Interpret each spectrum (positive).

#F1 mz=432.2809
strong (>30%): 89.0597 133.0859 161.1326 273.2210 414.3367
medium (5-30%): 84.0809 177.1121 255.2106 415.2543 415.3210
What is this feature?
Ion formula probably C18H42NO10+. tR 8.2 min.

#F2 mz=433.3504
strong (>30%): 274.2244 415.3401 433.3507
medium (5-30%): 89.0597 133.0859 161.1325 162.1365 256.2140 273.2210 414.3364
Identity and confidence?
The ion is C27H46NO3+. The selected precursor is its M+1 isotope peak. tR 8.2 min.

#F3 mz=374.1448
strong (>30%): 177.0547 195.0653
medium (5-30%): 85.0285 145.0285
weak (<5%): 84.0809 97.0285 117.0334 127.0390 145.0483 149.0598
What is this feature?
[M+NH4]+ of C16H20O9; a weak lead is COc1cc(C=CC(=O)O)ccc1OC1OC(CO)C(O)C(O)C1O or something close to it. Class: Organooxygen compounds. tR 8.2 min.
Possible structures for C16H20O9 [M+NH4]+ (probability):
  0.61 COc1cc(C=CC(=O)O)ccc1OC1OC(CO)C(O)C(O)C1O
  0.12 Feruloyl Hexoside, COc1cc(C=CC(=O)OC2OC(CO)C(O)C(O)C2O)ccc1O
  0.27 something else
Annotated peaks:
  195.0653: C10H11O4+ (loss of C6H13NO5)
  177.0547: C10H9O3+ (loss of C6H15NO6)
  145.0285: C9H5O2+
  117.0334: C8H5O+
  85.0285: C4H5O2+

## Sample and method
Organism or sample type: Solanum lycopersicum
Instrument: Q Exactive
Sample metadata: time: 48h; method: Scherzo column, positive ESI, Q Exactive; material: Seedling; extract: methanol-water (1:1)
Title: Tomato Endophyte Positive Mode
